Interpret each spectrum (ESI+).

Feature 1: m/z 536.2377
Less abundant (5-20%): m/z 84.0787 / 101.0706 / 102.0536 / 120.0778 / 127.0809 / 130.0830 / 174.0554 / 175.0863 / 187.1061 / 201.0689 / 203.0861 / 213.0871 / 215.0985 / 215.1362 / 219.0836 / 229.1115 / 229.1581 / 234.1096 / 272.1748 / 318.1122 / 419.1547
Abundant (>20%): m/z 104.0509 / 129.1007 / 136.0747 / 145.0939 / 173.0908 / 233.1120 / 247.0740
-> Ion formula probably C21H38N5O9S+. Estimated probability 0.50. tR 3.0 min.
Peak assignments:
  419.1547 C16H27N4O7S+
  318.1122 C14H22O6S+•
  233.1120 C9H17N2O5+
  229.1581 C16H21O+
  219.0836 C9H15O6+
  215.0985 C7H13N5O3+•
  203.0861 C13H15S+
  187.1061 C8H15N2O3+
  175.0863 C10H11N2O+
  173.0908 C7H13N2O3+
  136.0747 C8H10NO+
  129.1007 C6H13N2O+
  102.0536 C4H8NO2+
  101.0706 C4H9N2O+

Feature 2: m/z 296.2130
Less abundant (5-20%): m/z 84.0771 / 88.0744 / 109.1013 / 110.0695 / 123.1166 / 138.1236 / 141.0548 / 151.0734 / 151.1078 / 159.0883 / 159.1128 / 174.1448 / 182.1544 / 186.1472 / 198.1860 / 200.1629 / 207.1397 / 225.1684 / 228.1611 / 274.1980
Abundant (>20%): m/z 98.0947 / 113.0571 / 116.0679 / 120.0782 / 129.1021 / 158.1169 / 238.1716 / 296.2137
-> Low-mass fragments fit 123.1166 C9H15+, 109.1013 C8H13+, 98.0947 C6H12N+, 88.0744 C4H10NO+. tR 3.0 min.

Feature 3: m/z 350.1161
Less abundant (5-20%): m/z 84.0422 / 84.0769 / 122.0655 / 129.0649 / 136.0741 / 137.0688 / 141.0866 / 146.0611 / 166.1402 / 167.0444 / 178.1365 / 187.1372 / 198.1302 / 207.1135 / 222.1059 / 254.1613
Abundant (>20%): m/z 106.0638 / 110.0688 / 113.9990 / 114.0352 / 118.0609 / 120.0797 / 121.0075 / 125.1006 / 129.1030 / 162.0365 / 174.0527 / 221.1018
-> [M+H]+ of C16H19N3O4S; a weak lead is Ampicillin, CC1(C)SC2C(NC(=O)C(N)c3ccccc3)C(=O)N2C1C(=O)O or something close to it. Class: Lactams. Estimated probability 0.58. tR 3.1 min.
Peak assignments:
  222.1059 C13H18OS+•
  221.1018 C12H15NO3+•
  174.0527 C10H8NO2+
  167.0444 C7H7N2O3+
  162.0365 C9H8NS+
  136.0741 C8H10NO+
  129.0649 C5H9N2O2+
  120.0797 C8H10N+
  118.0609 C3H8N3O2+
  113.9990 C4H4NOS+
  106.0638 C7H8N+
Structure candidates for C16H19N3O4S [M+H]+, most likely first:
  Ampicillin, CC1(C)SC2C(NC(=O)C(N)c3ccccc3)C(=O)N2C1C(=O)O, p=0.58
  Resminostat, CN(C)Cc1ccc(S(=O)(=O)n2ccc(C=CC(=O)NO)c2)cc1, p=0.04
  none of these, p=0.38

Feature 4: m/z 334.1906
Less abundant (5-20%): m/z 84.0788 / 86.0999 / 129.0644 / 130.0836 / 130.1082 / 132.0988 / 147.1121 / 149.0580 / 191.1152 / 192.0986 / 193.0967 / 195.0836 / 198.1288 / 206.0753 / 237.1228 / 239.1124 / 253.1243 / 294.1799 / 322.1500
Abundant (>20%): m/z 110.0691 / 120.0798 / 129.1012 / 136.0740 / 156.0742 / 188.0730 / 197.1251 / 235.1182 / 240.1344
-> Low-mass fragments fit 129.0644 C5H9N2O2+, 120.0798 C8H10N+. tR 3.1 min.

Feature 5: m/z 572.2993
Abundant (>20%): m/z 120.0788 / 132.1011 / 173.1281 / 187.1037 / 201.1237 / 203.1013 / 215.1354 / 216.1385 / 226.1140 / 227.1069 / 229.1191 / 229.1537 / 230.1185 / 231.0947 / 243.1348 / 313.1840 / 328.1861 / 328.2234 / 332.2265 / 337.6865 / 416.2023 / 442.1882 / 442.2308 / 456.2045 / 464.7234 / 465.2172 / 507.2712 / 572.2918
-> Unknown. tR 3.1 min.

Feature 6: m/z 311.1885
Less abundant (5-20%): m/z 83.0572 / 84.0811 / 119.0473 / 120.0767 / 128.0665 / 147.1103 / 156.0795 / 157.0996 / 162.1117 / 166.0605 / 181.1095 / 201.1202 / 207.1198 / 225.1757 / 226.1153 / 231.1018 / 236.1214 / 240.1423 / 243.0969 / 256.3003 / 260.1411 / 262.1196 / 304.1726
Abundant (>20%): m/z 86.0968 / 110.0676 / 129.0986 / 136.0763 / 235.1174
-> Low-mass fragments fit 86.0968 C5H12N+, 84.0811 C5H10N+. tR 3.1 min.

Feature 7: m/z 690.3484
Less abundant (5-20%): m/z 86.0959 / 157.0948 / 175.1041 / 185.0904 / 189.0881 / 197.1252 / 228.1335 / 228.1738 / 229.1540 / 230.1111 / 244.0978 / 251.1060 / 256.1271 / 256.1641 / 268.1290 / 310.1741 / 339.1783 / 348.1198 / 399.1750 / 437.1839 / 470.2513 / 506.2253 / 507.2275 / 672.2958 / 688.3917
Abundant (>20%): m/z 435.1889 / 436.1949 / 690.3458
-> Low-mass fragments fit 86.0959 C5H12N+. tR 3.1 min.

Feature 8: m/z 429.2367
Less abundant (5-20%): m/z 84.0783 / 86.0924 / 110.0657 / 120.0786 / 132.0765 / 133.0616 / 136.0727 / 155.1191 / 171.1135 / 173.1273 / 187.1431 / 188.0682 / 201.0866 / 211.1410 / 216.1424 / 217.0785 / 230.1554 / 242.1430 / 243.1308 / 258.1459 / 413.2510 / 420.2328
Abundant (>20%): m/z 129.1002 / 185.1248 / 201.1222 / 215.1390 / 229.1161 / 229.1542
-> Ion formula probably C24H33N2O5+. Estimated probability 0.59. tR 3.1 min.
Peak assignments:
  258.1459 C16H20NO2+
  243.1308 C11H19N2O4+
  229.1542 C11H21N2O3+
  229.1161 C10H17N2O4+
  201.1222 C9H17N2O3+
  201.0866 C8H13N2O4+
  188.0682 C11H10NO2+
  187.1431 C9H19N2O2+
  173.1273 C8H17N2O2+
  129.1002 C6H13N2O+

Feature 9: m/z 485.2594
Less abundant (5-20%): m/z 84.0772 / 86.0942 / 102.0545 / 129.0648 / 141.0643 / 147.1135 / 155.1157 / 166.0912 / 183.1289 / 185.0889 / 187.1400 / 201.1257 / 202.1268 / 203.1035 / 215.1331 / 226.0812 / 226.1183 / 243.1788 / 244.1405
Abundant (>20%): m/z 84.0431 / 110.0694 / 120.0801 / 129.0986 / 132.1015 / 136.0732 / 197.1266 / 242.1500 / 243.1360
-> Ion formula probably C22H37N4O8+. This scan alone may not settle the call. Estimated probability 0.64. tR 3.1 min.
Peak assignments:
  243.1788 C11H23N4O2+
  243.1360 C16H19O2+
  226.0812 C9H12N3O4+
  203.1035 C11H13N3O+•
  201.1257 C14H17O+
  197.1266 C10H17N2O2+
  155.1157 C8H15N2O+
  141.0643 C6H9N2O2+
  136.0732 C6H8N4+•
  132.1015 C6H14NO2+
  129.0648 C5H9N2O2+
  120.0801 C8H10N+
  110.0694 C5H8N3+
  102.0545 C4H8NO2+
  84.0431 C4H6NO+

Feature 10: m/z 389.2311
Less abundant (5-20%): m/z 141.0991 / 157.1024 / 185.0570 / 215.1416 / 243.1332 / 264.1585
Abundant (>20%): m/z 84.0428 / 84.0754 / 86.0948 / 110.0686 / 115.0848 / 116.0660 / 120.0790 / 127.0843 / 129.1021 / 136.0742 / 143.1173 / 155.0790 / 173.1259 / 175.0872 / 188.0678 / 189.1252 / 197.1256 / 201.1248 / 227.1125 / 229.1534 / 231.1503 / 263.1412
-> Low-mass fragments fit 143.1173 C7H15N2O+, 129.1021 C6H13N2O+, 115.0848 C5H11N2O+, 86.0948 C5H12N+. tR 3.1 min.

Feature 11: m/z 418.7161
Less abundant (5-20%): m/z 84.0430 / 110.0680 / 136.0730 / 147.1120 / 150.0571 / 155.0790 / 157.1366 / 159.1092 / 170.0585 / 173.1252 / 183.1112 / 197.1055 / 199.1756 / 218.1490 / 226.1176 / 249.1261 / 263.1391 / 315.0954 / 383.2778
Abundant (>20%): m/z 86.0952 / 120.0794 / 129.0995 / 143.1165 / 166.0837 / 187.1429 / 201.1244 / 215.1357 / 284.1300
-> Low-mass fragments fit 120.0794 C8H10N+, 86.0952 C5H12N+, 84.0430 C4H6NO+. tR 3.1 min.

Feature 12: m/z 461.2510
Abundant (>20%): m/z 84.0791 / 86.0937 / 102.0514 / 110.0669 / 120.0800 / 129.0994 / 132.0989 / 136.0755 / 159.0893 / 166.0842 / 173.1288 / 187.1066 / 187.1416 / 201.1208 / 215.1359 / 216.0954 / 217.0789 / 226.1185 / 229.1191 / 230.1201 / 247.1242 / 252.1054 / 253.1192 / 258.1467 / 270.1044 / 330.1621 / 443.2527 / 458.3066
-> Low-mass fragments fit 136.0755 C8H10NO+, 120.0800 C8H10N+, 84.0791 C5H10N+. tR 3.2 min.

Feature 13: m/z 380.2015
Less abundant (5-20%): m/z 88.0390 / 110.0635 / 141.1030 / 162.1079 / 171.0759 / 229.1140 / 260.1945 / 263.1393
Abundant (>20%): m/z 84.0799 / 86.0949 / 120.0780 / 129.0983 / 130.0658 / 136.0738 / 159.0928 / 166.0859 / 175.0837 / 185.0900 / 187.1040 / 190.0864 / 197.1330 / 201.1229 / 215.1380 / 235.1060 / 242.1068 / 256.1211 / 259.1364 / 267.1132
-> Low-mass fragments fit 166.0859 C9H12NO2+, 88.0390 C3H6NO2+, 86.0949 C5H12N+, 84.0799 C5H10N+. tR 3.2 min.

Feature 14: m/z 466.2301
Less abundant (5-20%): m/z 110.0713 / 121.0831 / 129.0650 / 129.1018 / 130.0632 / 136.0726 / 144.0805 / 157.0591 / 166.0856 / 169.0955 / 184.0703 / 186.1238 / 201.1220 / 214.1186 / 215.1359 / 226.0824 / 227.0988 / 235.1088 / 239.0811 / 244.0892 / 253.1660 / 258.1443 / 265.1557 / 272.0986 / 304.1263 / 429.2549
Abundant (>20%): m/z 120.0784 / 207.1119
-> Ion C21H32N5O7+, likely [M+H]+ of C21H31N5O7; structure open. This scan alone may not settle the call. Estimated probability 0.81. tR 3.2 min.
Peak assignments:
  304.1263 C15H18N3O4+
  253.1660 C14H23NO3+•
  239.0811 C14H11N2O2+
  207.1119 C11H15N2O2+
  201.1220 C9H17N2O3+
  169.0955 C8H13N2O2+
  166.0856 C9H12NO2+
  157.0591 C6H9N2O3+
  144.0805 C10H10N+
  130.0632 C9H8N+
  129.1018 C6H13N2O+
  129.0650 C5H9N2O2+
  110.0713 C5H8N3+
Structure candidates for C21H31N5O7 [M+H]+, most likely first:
  CC(C)C(NC(=O)C(Cc1ccccc1)NC(=O)C(CO)NC(=O)C(N)CC(N)=O)C(=O)O (in silico), p=0.11
  none of these, p=0.89

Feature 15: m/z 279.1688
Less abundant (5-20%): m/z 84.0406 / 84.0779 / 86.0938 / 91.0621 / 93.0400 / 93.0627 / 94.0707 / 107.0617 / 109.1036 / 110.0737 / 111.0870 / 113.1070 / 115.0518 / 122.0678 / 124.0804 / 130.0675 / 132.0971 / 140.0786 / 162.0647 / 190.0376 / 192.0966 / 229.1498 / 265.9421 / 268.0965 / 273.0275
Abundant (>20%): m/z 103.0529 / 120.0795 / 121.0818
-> Ion C15H23N2O3+, likely [M+H]+ of C15H22N2O3; structure open. Class: Carboxylic acids and derivatives. Estimated probability 0.88. tR 3.2 min.
Peak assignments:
  120.0795 C8H10N+
  113.1070 C6H13N2+
  103.0529 C8H7+
Structure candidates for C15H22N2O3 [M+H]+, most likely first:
  H-Phe-Leu-OH, CC(C)CC(NC(=O)C(N)Cc1ccccc1)C(=O)O, p=0.19
  Phenylalanylisoleucine, CCC(C)C(NC(=O)C(N)Cc1ccccc1)C(=O)O, p=0.04
  none of these, p=0.77

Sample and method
Organism or sample type: Homo sapiens
MS platform: maXis
Preparation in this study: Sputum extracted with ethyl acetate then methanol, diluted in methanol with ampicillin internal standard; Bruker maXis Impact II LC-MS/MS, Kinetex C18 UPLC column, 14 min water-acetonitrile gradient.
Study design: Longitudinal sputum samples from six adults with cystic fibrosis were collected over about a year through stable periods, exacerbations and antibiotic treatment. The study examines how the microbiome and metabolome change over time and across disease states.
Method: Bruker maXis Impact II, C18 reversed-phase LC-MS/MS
Clinical group: cystic fibrosis
Material: sputum
Extract: ethyl acetate and methanol
Title: Longitudinal CF Sputum Samples
